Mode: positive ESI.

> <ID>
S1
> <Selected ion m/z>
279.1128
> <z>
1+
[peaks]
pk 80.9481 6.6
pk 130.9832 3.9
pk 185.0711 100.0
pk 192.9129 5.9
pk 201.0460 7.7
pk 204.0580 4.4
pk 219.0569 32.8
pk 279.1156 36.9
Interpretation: Ranked ion formulas (unconfirmed): C9H19N4O4S+ (67% of fragment height). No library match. Observed at 286 s.

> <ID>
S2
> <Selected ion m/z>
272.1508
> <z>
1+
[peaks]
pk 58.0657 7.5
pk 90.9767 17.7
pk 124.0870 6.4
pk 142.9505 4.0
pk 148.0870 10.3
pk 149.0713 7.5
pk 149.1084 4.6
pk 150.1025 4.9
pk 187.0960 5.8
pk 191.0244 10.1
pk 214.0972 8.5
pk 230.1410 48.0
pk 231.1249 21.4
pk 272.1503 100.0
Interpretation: Ion formula probably C14H18N5O+. This ion alone may not settle the call. Observed at 707 s.
Peak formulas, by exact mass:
  272.1503 = C14H18N5O+ (precursor)
  231.1249 = C12H15N4O+ (loss of C2H3N)
  230.1410 = C12H16N5+ (loss of C2H2O)
  214.0972 = C12H12N3O+ (loss of C2H6N2)
  150.1025 = C8H12N3+ (loss of C6H6N2O)
  149.1084 = C9H13N2+ (loss of C5H5N3O)
  149.0713 = C8H9N2O+ (loss of C6H9N3)
  148.0870 = C8H10N3+ (loss of C6H8N2O)
  124.0870 = C6H10N3+ (loss of C8H8N2O)
  58.0657 = C3H8N+

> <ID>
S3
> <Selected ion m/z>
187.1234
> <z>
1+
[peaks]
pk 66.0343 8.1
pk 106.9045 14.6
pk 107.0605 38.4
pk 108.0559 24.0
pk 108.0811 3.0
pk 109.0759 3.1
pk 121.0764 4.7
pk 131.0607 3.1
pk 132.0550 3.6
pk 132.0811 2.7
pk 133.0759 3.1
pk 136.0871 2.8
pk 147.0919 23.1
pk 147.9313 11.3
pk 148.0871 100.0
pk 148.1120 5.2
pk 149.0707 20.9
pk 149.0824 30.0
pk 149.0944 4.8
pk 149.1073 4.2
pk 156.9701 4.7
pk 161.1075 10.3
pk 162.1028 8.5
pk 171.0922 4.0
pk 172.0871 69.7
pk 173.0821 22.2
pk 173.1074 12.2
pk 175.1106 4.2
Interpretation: No confident formula. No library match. Observed at 709 s.

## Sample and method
Mass spectrometer: Q Exactive
Sample metadata: run type: standard; material: Sigma chemical standard mixture; method: C18 reversed-phase UHPLC, Q Exactive, LC-MS/MS
Project: ONR - Primary - Standards
